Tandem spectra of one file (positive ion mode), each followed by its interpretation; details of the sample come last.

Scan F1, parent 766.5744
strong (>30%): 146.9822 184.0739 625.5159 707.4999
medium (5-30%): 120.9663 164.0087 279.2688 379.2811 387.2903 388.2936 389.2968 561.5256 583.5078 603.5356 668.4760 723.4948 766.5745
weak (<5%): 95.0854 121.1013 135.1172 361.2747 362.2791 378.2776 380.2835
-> Best ion formula, uncertain: C44H81NO7P+. tR 57.2 min.
Annotated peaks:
  184.0739 C5H15NO4P+
  279.2688 C19H35O+
  387.2903 C25H39O3+
  561.5256 C37H69O3+
  583.5078 C39H67O3+
  603.5356 C39H71O4+
  625.5159 C34H74O7P+
  707.4999 C41H72O7P+ (C3H9N lost)
  766.5745 C44H81NO7P+ (precursor)

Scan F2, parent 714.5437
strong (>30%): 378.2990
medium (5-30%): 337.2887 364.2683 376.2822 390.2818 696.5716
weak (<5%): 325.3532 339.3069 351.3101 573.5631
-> Composition C40H77NO7P+; not identified further. A better scan would help confirm this. tR 57.2 min.

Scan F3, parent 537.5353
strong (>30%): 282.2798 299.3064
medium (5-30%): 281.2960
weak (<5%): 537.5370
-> [M+H]+ of C34H68N2O2; probably N-[2-(hexadecanoylamino)ethyl]hexadecanamide, CCCCCCCCCCCCCCCC(=O)NCCNC(=O)CCCCCCCCCCCCCCC or a near isomer. Class: Fatty Acyls. tR 57.3 min.
Ranked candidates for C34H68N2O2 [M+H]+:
  N-[2-(hexadecanoylamino)ethyl]hexadecanamide, CCCCCCCCCCCCCCCC(=O)NCCNC(=O)CCCCCCCCCCCCCCC (0.73)
  2-hexyl-N-[2-(2-hexyldecanoylamino)ethyl]decanamide, CCCCCCCCC(CCCCCC)C(=O)NCCNC(=O)C(CCCCCC)CCCCCCCC (0.04)
  other (0.23)
Annotated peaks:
  281.2960 C18H37N2+
  282.2798 C18H36NO+
  299.3064 C18H39N2O+
  537.5370 C34H69N2O2+ (precursor)

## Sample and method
Organism: Homo sapiens
Acquired on: LTQ Orbitrap Velos
Sample metadata: material: Calu-3 2B4 cells; method: lipidomics, positive mode; time: 3 hours; treatment: icMERS-CoV infection
Dataset: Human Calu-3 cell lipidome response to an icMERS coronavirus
